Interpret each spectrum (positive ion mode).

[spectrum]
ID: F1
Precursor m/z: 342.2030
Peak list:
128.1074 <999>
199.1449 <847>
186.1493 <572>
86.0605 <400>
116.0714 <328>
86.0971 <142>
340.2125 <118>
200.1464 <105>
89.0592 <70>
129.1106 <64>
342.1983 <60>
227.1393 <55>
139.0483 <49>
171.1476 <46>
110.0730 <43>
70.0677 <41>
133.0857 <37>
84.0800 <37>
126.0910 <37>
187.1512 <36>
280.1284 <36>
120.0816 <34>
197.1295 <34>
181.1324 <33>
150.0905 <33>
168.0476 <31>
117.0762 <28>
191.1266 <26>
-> Fragments with one fitting formula: 116.0714 C5H10NO2+, 89.0592 C4H9O2+, 86.0971 C5H12N+, 86.0605 C4H8NO+. Ranked ion formulas (unconfirmed): C16H28N3O5+, score 0.26. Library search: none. tR 3.1 min.

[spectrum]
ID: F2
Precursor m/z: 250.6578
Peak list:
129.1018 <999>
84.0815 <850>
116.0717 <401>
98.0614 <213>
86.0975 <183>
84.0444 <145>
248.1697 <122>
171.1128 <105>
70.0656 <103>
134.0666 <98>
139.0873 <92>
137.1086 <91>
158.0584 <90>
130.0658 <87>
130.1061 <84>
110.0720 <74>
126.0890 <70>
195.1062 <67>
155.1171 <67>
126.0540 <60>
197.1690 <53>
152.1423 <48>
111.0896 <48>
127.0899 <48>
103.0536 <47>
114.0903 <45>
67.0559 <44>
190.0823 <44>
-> No confident formula. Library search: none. tR 3.2 min.

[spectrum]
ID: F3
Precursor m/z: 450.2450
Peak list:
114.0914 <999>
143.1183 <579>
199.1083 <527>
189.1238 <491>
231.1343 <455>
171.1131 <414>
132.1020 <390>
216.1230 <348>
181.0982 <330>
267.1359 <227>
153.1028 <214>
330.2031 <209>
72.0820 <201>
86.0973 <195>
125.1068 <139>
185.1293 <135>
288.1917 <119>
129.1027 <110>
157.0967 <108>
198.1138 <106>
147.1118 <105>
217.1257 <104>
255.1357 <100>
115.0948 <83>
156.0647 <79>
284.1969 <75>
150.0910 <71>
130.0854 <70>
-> Mass differences fit C6H10O5 to 288.1917. Fragments with one fitting formula: 147.1118 C6H15N2O2+, 86.0973 C5H12N+, 72.0820 C4H10N+. No confident formula. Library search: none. tR 3.2 min.

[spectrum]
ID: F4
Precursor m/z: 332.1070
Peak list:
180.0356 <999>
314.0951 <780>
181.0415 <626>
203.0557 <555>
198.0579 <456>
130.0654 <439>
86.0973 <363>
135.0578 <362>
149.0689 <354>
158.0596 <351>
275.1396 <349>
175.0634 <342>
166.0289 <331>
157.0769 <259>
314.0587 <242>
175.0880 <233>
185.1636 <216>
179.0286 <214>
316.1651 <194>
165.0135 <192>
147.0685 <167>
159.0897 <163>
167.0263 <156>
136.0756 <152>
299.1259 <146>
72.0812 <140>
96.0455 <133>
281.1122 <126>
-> Likely formula C16H17N3O3S ([M+H]+, ion C16H18N3O3S+). Likely class: Benzimidazoles. This scan alone may not settle the call. (p = 0.90). tR 3.2 min.
Ranked candidates for C16H17N3O3S [M+H]+: 0.13 COc1ccc2nc(SCc3[nH]cc(C)c(=O)c3CO)[nH]c2c1 (in silico); 0.04 COc1ccc2nc(S(=O)Cc3[nH]cc(C)c(=O)c3C)[nH]c2c1; 0.83 other
Fragment ions: 314.0951 C16H16N3O2S+ loss of H2O; 198.0579 C9H12NO2S+; 181.0415 C8H9N2OS+; 179.0286 C8H7N2OS+; 175.0880 C10H11N2O+; 167.0263 C7H7N2OS+; 158.0596 C10H8NO+; 157.0769 C10H9N2+; 136.0756 C8H10NO+; 135.0578 C4H11N2OS+; 130.0654 C9H8N+; 96.0455 C5H6NO+; 86.0973 C5H12N+; 72.0812 C4H10N+

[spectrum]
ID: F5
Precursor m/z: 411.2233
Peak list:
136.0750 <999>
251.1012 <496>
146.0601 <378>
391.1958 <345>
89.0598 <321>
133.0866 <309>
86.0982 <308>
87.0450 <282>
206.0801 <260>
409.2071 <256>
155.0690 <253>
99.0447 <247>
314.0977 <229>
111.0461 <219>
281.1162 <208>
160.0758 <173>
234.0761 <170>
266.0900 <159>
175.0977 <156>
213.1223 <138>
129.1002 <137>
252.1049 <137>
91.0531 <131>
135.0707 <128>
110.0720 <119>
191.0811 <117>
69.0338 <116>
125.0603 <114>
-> Fragments with one fitting formula: 133.0866 C6H13O3+, 99.0447 C5H7O2+, 89.0598 C4H9O2+, 87.0450 C4H7O2+. No confident formula. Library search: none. tR 3.3 min.

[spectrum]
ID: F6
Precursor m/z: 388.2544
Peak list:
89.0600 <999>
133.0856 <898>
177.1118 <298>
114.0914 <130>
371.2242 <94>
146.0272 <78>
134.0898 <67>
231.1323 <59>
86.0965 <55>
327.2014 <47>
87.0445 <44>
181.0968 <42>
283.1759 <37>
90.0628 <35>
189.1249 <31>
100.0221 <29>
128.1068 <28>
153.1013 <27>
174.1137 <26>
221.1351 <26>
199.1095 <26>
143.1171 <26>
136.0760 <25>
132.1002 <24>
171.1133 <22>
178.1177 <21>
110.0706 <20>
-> [M+NH4]+ of C16H34O9, probably Octaethylene glycol, OCCOCCOCCOCCOCCOCCOCCOCCO. Likely class: Organooxygen compounds. (p = 0.86). tR 3.3 min.
Ranked candidates for C16H34O9 [M+NH4]+: 0.86 Octaethylene glycol, OCCOCCOCCOCCOCCOCCOCCOCCO; 0.14 other
Fragment ions: 327.2014 C14H31O8+ from *OCCOCCOCCOCCOCCOCCOCCO; 177.1118 C8H17O4+ from *CCOCCOCCOCCO; 133.0856 C6H13O3+ from *CCOCCOCCO; 89.0600 C4H9O2+ from *CCOCCO; 87.0445 C4H7O2+

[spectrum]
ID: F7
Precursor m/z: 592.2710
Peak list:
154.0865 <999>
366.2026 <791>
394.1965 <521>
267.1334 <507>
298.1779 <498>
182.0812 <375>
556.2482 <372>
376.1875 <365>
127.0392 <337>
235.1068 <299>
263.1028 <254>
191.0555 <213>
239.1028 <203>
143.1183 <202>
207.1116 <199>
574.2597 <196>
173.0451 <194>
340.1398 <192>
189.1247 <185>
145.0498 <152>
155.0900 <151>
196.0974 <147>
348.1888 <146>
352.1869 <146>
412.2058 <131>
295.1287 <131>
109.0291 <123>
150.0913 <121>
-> Mass differences fit H2O to 574.2597, 2 H2O to 556.2482, C6H12O6 to 412.2058. Fragments with one fitting formula: 109.0291 C6H5O2+. Ranked ion formulas (unconfirmed): C25H42N3O13+, score 0.44. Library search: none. tR 3.3 min.

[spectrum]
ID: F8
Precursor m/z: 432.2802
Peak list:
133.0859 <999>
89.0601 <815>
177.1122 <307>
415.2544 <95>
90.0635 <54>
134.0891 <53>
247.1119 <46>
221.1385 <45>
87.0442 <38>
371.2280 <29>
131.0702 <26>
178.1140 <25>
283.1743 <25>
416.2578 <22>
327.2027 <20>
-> [M+NH4]+ of C18H38O10, probably Nonaethylene glycol, OCCOCCOCCOCCOCCOCCOCCOCCOCCO. Likely class: Organooxygen compounds. (p = 0.87). tR 3.5 min.
Ranked candidates for C18H38O10 [M+NH4]+: 0.87 Nonaethylene glycol, OCCOCCOCCOCCOCCOCCOCCOCCOCCO; 0.13 other
Fragment ions: 415.2544 C18H39O10+ loss of NH3; 221.1385 C10H21O5+ from *CCOCCOCCOCCOCCO; 177.1122 C8H17O4+ from *CCOCCOCCOCCO; 133.0859 C6H13O3+ from *CCOCCOCCO; 89.0601 C4H9O2+ from *CCOCCO

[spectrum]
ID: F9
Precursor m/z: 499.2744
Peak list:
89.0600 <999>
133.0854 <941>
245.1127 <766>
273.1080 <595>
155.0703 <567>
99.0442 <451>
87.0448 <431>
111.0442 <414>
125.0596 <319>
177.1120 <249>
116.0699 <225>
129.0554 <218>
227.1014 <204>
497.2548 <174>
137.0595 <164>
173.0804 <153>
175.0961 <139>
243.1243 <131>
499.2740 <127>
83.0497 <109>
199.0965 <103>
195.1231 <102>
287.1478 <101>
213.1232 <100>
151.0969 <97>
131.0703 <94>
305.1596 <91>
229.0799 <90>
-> Likely formula C22H42O12 ([M+H]+, ion C22H43O12+). (p = 0.86). tR 3.6 min.
Ranked candidates for C22H42O12 [M+H]+: 0.23 OCCOCCOCCOCCOC1COC2C(OCCOCCOCCOCCO)COC12; 0.22 O=C(CCCCC(=O)OCCOCCOCCOCCO)OCCOCCOCCOCCO; 0.55 other
Fragment ions: 499.2740 C22H43O12+ precursor; 305.1596 C14H25O7+; 243.1243 C12H19O5+; 199.0965 C10H15O4+; 195.1231 C8H19O5+; 177.1120 C8H17O4+; 175.0961 C8H15O4+; 173.0804 C8H13O4+; 155.0703 C8H11O3+; 151.0969 C6H15O4+; 137.0595 C8H9O2+; 133.0854 C6H13O3+; 131.0703 C6H11O3+; 129.0554 C6H9O3+; 125.0596 C7H9O2+; 111.0442 C6H7O2+; 99.0442 C5H7O2+; 89.0600 C4H9O2+; 87.0448 C4H7O2+; 83.0497 C5H7O+

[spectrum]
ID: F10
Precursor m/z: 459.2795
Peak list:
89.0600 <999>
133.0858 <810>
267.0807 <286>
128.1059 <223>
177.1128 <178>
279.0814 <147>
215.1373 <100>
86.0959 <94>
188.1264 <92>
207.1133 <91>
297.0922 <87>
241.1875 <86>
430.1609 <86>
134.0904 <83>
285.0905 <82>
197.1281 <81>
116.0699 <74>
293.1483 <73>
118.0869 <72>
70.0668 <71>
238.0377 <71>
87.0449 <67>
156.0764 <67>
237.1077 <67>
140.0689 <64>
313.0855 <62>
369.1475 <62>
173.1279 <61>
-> [M+H]+ of C20H42O11, probably decaethylene glycol, OCCOCCOCCOCCOCCOCCOCCOCCOCCOCCO. Likely class: Organooxygen compounds. This scan alone may not settle the call. (p = 0.79). tR 3.6 min.
Ranked candidates for C20H42O11 [M+H]+: 0.79 decaethylene glycol, OCCOCCOCCOCCOCCOCCOCCOCCOCCOCCO; 0.21 other
Fragment ions: 177.1128 C8H17O4+ from *CCOCCOCCOCCO; 133.0858 C6H13O3+ from *CCOCCOCCO; 89.0600 C4H9O2+ from *CCOCCO; 87.0449 C4H7O2+

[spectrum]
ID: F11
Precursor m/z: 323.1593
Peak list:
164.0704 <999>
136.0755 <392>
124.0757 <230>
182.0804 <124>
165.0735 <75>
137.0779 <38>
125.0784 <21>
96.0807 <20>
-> Ion formula probably C16H23N2O5+. (p = 0.51). tR 3.6 min.
Fragment ions: 182.0804 C9H12NO3+; 164.0704 C9H10NO2+; 136.0755 C8H10NO+; 124.0757 C7H10NO+

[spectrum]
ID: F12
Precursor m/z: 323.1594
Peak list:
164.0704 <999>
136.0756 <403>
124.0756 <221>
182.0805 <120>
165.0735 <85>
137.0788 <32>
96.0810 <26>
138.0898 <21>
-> Ion formula probably C16H23N2O5+. (p = 0.51). tR 3.7 min.
Fragment ions: 182.0805 C9H12NO3+; 164.0704 C9H10NO2+; 136.0756 C8H10NO+; 124.0756 C7H10NO+

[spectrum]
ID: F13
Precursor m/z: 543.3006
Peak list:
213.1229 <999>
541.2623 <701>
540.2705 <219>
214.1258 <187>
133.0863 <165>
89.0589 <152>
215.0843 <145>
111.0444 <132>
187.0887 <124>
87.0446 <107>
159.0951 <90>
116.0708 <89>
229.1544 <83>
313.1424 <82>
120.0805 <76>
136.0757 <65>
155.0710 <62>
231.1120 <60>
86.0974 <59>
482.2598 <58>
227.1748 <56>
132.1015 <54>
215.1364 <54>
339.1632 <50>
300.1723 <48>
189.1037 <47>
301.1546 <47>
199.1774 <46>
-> Ion formula probably C24H47O13+. This ion alone may not settle the call. Much of the strong signal is not assigned to this ion. tR 3.8 min.

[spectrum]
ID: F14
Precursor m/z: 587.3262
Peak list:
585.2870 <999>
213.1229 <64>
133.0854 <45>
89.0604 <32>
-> Composition C26H51O14+; not identified further. This scan alone may not settle the call. Much of the strong signal is not assigned to this ion. tR 3.8 min.

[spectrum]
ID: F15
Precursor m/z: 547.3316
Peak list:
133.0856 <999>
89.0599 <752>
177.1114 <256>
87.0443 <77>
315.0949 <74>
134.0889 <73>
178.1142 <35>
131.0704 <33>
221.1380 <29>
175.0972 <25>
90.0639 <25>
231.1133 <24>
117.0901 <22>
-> [M+H]+ of C24H50O13, probably dodecaethylene glycol, OCCOCCOCCOCCOCCOCCOCCOCCOCCOCCOCCOCCO. Likely class: Organooxygen compounds. (p = 0.82). tR 3.8 min.
Ranked candidates for C24H50O13 [M+H]+: 0.82 dodecaethylene glycol, OCCOCCOCCOCCOCCOCCOCCOCCOCCOCCOCCOCCO; 0.18 other
Fragment ions: 177.1114 C8H17O4+ from *CCOCCOCCOCCO; 133.0856 C6H13O3+ from *CCOCCOCCO; 89.0599 C4H9O2+ from *CCOCCO; 87.0443 C4H7O2+

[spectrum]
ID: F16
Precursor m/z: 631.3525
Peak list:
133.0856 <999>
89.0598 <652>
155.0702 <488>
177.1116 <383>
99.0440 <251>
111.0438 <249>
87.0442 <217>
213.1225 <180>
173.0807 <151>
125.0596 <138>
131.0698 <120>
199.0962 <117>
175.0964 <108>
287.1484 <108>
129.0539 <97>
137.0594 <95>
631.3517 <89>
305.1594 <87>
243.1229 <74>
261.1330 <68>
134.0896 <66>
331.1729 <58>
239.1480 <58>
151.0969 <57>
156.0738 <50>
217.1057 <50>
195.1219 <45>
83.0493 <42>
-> Likely formula C28H54O15 ([M+H]+, ion C28H55O15+). (p = 0.75). tR 3.8 min.
Ranked candidates for C28H54O15 [M+H]+: 0.05 OCCOCCOCCOCCOCCOCCOC1COC2C(OCCOCCOCCOCCOCCO)COC12 (in silico); 0.04 O=C(O)CCCCC(=O)OCCOCCOCCOCCOCCOCCOCCOCCOCCOCCOCCO; 0.03 O=C(CCCCC(=O)OCCOCCOCCOCCOCCOCCO)OCCOCCOCCOCCOCCO (in silico); 0.88 other
Fragment ions: 631.3517 C28H55O15+ precursor; 331.1729 C16H27O7+; 305.1594 C14H25O7+; 287.1484 C14H23O6+; 261.1330 C12H21O6+; 243.1229 C12H19O5+; 239.1480 C10H23O6+; 217.1057 C10H17O5+; 199.0962 C10H15O4+; 195.1219 C8H19O5+; 177.1116 C8H17O4+; 175.0964 C8H15O4+; 173.0807 C8H13O4+; 155.0702 C8H11O3+; 151.0969 C6H15O4+; 137.0594 C8H9O2+; 133.0856 C6H13O3+; 131.0698 C6H11O3+; 129.0539 C6H9O3+; 125.0596 C7H9O2+; 111.0438 C6H7O2+; 99.0440 C5H7O2+; 89.0598 C4H9O2+; 87.0442 C4H7O2+; 83.0493 C5H7O+

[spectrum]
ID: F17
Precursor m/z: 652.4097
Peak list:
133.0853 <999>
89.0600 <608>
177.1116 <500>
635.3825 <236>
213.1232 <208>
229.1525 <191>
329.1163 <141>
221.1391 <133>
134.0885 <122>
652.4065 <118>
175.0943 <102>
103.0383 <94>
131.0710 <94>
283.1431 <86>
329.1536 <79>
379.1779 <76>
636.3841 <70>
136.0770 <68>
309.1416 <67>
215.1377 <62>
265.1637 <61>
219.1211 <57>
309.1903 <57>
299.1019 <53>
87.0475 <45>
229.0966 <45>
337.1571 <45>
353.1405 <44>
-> [M+NH4]+ of C28H58O15, probably HO-PEG14-OH, OCCOCCOCCOCCOCCOCCOCCOCCOCCOCCOCCOCCOCCOCCO. Likely class: Organooxygen compounds. (p = 0.82). tR 4.0 min.
Ranked candidates for C28H58O15 [M+NH4]+: 0.82 HO-PEG14-OH, OCCOCCOCCOCCOCCOCCOCCOCCOCCOCCOCCOCCOCCOCCO; 0.18 other
Fragment ions: 652.4065 C28H62NO15+ precursor; 635.3825 C28H59O15+ loss of NH3; 329.1536 C23H21O2+; 309.1903 C14H29O7+ from *CCOCCOCCOCCOCCOCCOCCO; 265.1637 C12H25O6+ from *CCOCCOCCOCCOCCOCCO; 221.1391 C10H21O5+ from *CCOCCOCCOCCOCCO; 219.1211 C10H19O5+; 177.1116 C8H17O4+ from *CCOCCOCCOCCO; 133.0853 C6H13O3+ from *CCOCCOCCO; 131.0710 C6H11O3+; 103.0383 C4H7O3+; 89.0600 C4H9O2+ from *CCOCCO

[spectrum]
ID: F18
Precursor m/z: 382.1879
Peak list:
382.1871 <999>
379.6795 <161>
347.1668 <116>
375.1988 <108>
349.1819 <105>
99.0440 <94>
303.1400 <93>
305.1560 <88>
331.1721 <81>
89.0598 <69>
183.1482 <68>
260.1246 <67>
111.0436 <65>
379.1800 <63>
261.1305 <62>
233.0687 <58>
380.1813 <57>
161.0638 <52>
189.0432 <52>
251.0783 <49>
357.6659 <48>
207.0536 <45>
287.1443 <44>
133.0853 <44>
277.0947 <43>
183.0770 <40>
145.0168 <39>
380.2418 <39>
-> Fragments with one fitting formula: 89.0598 C4H9O2+. No confident formula. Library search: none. tR 4.0 min.

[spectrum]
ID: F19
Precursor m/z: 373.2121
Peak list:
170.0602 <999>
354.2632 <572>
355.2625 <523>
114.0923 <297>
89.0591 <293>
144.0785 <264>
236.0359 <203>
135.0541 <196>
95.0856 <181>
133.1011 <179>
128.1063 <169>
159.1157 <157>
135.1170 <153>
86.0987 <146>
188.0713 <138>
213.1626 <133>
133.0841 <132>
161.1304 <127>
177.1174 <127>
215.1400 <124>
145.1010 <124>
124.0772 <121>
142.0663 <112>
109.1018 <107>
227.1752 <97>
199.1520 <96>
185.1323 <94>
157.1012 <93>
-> Fragments with one fitting formula: 157.1012 C12H13+, 145.1010 C11H13+, 142.0663 C10H8N+, 135.1170 C10H15+, 133.1011 C10H13+, 114.0923 C6H12NO+, 109.1018 C8H13+, 95.0856 C7H11+, 89.0591 C4H9O2+. No confident formula. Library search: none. tR 4.1 min.

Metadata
Source: Homo sapiens
MS platform: maXis
This injection: method: C18 RP-UHPLC, positive ESI, Bruker maXis Impact HD; material: feces (swab extract); extract: 90% ethanol, resuspended in 50% methanol
Project: feeding study
Accession: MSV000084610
